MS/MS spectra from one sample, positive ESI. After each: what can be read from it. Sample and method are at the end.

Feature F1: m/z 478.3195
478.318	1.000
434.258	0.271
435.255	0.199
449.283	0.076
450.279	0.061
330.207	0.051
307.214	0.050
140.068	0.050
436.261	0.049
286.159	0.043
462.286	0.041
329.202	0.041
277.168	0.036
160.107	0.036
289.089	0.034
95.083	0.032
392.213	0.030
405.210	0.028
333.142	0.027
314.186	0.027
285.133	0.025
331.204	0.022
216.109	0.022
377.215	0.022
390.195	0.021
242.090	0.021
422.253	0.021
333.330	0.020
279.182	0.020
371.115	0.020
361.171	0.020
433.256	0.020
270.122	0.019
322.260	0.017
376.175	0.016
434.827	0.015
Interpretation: Likely formula C33H39N3 ([M+H]+, ion C33H40N3+). RT = 3.1 min.
Peak assignments: 277.168 C19H21N2+; 286.159 C21H20N+; 307.214 C21H27N2+; 314.186 C23H24N+; 329.202 C23H25N2+; 392.213 C27H26N3+; 434.258 C30H32N3+; 462.286 C32H36N3+; 478.318 C33H40N3+ (precursor)
Possible structures (probability): CCN=C1C=CC(=C(c2ccc(N(CC)CC)cc2)c2ccc(N(CC)CC)cc2)c2ccccc21 as [M+H]+: 0.38; cascade blue, CCNc1cc(C(=C2C=CC(=[N+](CC)CC)C=C2)c2ccc(N(CC)CC)cc2)cc2ccccc12 as [M]+: 0.22; not listed: 0.40

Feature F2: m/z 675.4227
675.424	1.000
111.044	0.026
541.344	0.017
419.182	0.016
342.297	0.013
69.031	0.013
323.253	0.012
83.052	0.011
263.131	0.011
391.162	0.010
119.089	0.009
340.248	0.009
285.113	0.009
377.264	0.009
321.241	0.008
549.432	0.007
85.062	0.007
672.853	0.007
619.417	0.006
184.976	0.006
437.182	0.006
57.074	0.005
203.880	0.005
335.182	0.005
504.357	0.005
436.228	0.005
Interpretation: Likely formula C40H60O7 ([M+Na]+, ion C40H60NaO7+). A better scan would help confirm this. RT = 3.2 min.
Peak assignments: 69.031 C2H6NaO+; 111.044 C6H7O2+; 285.113 C17H17O4+; 323.253 C18H36NaO3+; 419.182 C24H28NaO5+; 549.432 C37H57O3+; 675.424 C40H60NaO7+ (precursor)

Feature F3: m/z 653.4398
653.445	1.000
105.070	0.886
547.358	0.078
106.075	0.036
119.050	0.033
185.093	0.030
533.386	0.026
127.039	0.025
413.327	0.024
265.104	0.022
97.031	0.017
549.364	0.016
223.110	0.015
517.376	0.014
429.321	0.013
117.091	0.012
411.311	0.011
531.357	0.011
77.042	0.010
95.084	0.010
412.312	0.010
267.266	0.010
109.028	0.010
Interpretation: Tentative composition C40H61O7+. This ion alone may not settle the call. RT = 3.2 min.
Peak assignments: 105.070 C8H9+; 547.358 C32H51O7+; 653.445 C40H61O7+ (precursor)

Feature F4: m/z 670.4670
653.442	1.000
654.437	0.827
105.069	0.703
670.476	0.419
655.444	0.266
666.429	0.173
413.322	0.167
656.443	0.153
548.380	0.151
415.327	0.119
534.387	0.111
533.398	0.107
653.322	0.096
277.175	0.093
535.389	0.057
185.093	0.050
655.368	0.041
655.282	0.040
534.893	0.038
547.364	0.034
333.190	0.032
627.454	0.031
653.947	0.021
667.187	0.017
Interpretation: Tentative composition C40H64NO7+. A better scan would help confirm this. RT = 3.3 min.
Peak assignments: 105.069 C8H9+; 413.322 C24H45O5+; 533.398 C36H53O3+; 534.387 C35H52NO3+; 535.389 C39H51O+; 653.442 C40H61O7+; 654.437 C39H60NO7+

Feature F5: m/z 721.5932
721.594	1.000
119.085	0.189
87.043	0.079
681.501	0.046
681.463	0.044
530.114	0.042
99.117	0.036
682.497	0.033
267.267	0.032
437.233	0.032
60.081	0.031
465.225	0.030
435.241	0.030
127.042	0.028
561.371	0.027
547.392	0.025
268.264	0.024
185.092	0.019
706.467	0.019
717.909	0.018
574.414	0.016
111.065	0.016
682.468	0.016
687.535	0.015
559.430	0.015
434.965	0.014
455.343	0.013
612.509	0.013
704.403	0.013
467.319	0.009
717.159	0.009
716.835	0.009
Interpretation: Tentative composition C51H77O2+. A better scan would help confirm this. RT = 3.3 min

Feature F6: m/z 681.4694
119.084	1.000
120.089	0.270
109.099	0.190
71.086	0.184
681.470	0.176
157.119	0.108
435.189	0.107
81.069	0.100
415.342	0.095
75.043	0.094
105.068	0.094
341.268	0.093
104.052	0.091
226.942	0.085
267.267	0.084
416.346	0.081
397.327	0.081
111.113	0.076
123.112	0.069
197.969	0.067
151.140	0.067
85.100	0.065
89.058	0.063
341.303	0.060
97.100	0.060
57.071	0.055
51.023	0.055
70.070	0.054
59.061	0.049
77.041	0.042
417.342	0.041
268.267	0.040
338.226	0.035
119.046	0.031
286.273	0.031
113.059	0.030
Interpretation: Tentative composition C35H70O10P+. RT = 3.3 min.
Peak assignments: 51.023 C4H3+; 57.071 C4H9+; 71.086 C5H11+; 75.043 C3H7O2+; 81.069 C6H9+; 85.100 C6H13+; 97.100 C7H13+; 119.084 C9H11+; 267.267 C18H35O+; 341.268 C20H37O4+; 341.303 C21H41O3+; 397.327 C24H45O4+; 415.342 C24H47O5+; 681.470 C35H70O10P+ (precursor)

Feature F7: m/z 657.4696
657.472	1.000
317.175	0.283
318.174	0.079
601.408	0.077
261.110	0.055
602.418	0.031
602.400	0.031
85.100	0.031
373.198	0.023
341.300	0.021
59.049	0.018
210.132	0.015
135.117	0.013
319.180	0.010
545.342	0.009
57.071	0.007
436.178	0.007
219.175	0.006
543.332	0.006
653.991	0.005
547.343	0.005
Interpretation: Precursor loses C4H8 to 601.408. Low-mass fragments fit 85.100 C6H13+, 59.049 C3H7O+. RT = 3.4 min

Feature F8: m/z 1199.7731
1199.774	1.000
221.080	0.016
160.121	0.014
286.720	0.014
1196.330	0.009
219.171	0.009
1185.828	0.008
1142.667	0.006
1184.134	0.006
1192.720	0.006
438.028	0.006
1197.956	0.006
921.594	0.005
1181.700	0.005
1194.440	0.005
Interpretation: Ion formula C73H108NaO12+; adduct and structure open. A better scan would help confirm this. RT = 3.4 min

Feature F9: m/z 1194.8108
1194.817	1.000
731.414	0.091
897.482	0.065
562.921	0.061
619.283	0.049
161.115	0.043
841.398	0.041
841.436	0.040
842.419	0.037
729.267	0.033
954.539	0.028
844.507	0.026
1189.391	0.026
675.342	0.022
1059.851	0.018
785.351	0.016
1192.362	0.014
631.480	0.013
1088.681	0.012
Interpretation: Tentative composition C73H112NO12+. This ion alone may not settle the call. RT = 3.4 min.
Peak assignments: 731.414 C44H59O9+; 785.351 C45H53O12+; 897.482 C53H69O12+; 954.539 C56H76NO12+; 1194.817 C73H112NO12+ (precursor)

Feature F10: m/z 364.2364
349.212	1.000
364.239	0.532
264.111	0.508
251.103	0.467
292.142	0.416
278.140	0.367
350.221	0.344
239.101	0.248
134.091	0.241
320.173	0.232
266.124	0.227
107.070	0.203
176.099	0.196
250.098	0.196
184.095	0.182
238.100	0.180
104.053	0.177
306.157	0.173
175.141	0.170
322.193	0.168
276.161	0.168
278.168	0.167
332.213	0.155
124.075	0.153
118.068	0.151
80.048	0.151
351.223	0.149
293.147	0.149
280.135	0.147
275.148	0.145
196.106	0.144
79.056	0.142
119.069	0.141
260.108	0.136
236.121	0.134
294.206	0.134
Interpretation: Tentative composition C23H30N3O+. RT = 3.4 min.
Peak assignments: 80.048 C5H6N+; 124.075 C7H10NO+; 250.098 C15H12N3O+; 264.111 C16H14N3O+; 292.142 C18H18N3O+; 306.157 C19H20N3O+; 320.173 C20H22N3O+; 322.193 C20H24N3O+; 332.213 C22H26N3+; 350.221 C22H28N3O+; 364.239 C23H30N3O+ (precursor)
Possible structures for C23H29N3O [M+H]+ (probability): COC1=CC2=NC1=Cc1ccc([nH]1)CCCCCCCCCc1ccc2[nH]1: 0.31; COc1ccc(-c2c(C#N)c(N)nc3c2CCCCCCCCCC3)cc1: 0.03; not listed: 0.66

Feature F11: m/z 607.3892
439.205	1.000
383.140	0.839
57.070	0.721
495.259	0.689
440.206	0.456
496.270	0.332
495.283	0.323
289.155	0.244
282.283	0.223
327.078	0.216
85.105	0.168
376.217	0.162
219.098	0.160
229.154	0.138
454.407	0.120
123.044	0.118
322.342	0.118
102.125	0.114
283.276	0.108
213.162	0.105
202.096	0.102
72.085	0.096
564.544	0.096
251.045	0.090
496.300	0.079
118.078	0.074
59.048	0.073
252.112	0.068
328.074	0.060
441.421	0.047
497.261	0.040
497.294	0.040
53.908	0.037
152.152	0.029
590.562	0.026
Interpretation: Likely formula C38H55O4P ([M+H]+, ion C38H56O4P+). Class: Organic phosphoric acids and derivatives. A better scan would help confirm this. RT = 3.5 min.
Peak assignments: 57.070 C4H9+; 59.048 C3H7O+; 213.162 C16H21+; 251.045 C12H12O4P+; 383.140 C22H24O4P+; 439.205 C26H32O4P+
Possible structures for C38H55O4P [M+H]+ (probability): CC(C)(C)c1ccc(OP(=O)(Oc2ccc(C(C)(C)C)cc2C(C)(C)C)Oc2ccc(C(C)(C)C)cc2C(C)(C)C)cc1 (in silico): 0.14; not listed: 0.86

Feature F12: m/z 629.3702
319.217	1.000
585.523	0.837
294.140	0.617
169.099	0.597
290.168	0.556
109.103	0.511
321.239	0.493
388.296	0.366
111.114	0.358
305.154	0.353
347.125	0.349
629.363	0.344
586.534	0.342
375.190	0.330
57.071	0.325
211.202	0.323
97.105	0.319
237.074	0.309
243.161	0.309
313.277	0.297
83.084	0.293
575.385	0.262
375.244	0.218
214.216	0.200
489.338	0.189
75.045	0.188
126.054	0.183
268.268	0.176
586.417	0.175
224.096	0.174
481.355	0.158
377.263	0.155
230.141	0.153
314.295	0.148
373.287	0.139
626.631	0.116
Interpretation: Tentative composition C38H55NaO4P+. This ion alone may not settle the call. RT = 3.5 min

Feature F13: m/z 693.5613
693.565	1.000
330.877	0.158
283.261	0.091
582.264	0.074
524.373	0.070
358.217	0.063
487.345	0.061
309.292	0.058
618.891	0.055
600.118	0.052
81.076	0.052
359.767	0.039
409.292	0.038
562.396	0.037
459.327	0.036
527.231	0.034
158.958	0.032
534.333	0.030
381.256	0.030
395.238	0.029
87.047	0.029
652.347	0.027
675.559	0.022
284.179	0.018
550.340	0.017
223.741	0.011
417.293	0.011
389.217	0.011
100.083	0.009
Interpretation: Tentative composition C40H78NaO7+. A better scan would help confirm this. RT = 3.5 min

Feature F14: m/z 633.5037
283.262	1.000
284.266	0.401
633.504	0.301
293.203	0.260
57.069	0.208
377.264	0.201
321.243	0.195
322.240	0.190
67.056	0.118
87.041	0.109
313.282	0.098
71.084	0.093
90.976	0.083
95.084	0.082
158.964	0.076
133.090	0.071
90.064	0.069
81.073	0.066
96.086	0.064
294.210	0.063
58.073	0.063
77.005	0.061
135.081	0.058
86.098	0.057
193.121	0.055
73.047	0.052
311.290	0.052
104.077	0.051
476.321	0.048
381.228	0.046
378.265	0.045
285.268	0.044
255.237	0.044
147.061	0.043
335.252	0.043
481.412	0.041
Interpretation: Low-mass fragments fit 71.084 C5H11+, 57.069 C4H9+. RT = 3.6 min

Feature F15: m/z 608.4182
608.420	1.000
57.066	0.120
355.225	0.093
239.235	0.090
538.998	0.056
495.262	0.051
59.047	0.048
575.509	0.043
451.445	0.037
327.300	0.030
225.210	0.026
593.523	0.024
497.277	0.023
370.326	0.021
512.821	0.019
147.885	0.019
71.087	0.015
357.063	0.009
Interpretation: Tentative composition C36H60NNaO3P+. This ion alone may not settle the call. RT = 3.6 min

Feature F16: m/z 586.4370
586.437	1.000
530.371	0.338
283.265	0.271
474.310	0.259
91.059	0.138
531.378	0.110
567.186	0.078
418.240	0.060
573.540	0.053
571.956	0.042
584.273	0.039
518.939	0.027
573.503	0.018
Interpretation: Likely formula C36H60NO3P ([M+H]+, ion C36H61NO3P+). Class: Benzene and substituted derivatives. A better scan would help confirm this. RT = 3.6 min.
Peak assignments: 474.310 C28H45NO3P+; 530.371 C32H53NO3P+; 586.437 C36H61NO3P+ (precursor)
Possible structures for C36H60NO3P [M+H]+ (probability): CCCCN(CCCC)P(=O)(Oc1ccc(C(C)(C)C)cc1C(C)(C)C)Oc1ccc(C(C)(C)C)cc1C(C)(C)C (in silico): 0.09; CC(C)(C)c1cc(C(C)(C)C)c(OP(N)(=O)Oc2c(C(C)(C)C)cc(C(C)(C)C)cc2C(C)(C)C)c(C(C)(C)C)c1 (in silico): 0.03; not listed: 0.88

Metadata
Source: Antarctic bacteria
Instrument: Agilent QTOF
Medium: M1
Treatment: sodium nitroprusside (SNP)
Project: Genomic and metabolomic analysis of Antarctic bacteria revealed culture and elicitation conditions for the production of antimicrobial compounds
